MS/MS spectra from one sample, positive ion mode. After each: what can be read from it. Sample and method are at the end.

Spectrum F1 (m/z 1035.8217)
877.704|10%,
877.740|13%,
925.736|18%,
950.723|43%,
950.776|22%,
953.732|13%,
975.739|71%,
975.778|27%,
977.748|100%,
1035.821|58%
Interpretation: Tentative composition C67H107N2O6+. This ion alone may not settle the call. (p = 0.69). RT 10.1 min.
Peak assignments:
  950.723 C62H96NO6+ (C5H11N lost)
  953.732 C61H97N2O6+ (C6H10 lost)
  975.739 C65H99O6+ (C2H8N2 lost)
  975.778 C66H103O5+ (CH4N2O lost)
  977.748 C64H99NO6+•
  1035.821 C67H107N2O6+ precursor

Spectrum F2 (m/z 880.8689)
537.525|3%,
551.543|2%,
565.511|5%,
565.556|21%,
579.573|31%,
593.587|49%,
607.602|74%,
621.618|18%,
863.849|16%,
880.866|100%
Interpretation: Likely formula C56H110O5 ([M+NH4]+, ion C56H114NO5+). Class: Glycerolipids. (p = 0.78). RT 11.5 min.
Peak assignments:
  565.556 C37H73O3+
  579.573 C38H75O3+
  593.587 C39H77O3+
  607.602 C40H79O3+
  621.618 C41H81O3+
  863.849 C56H111O5+ (NH3 lost)
  880.866 C56H114NO5+ precursor

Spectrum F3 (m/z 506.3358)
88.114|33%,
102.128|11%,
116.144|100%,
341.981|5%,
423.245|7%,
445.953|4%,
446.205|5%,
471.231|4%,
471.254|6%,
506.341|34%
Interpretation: Low-mass fragments fit 116.144 C7H18N+, 102.128 C6H16N+. No confident formula. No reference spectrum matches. RT 12.0 min.

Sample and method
Species: Mus musculus
Study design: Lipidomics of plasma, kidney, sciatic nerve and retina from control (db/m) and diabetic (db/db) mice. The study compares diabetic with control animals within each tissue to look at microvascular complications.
Health: control
Genotype: db/m
Enos background: +/+
Material: plasma
Data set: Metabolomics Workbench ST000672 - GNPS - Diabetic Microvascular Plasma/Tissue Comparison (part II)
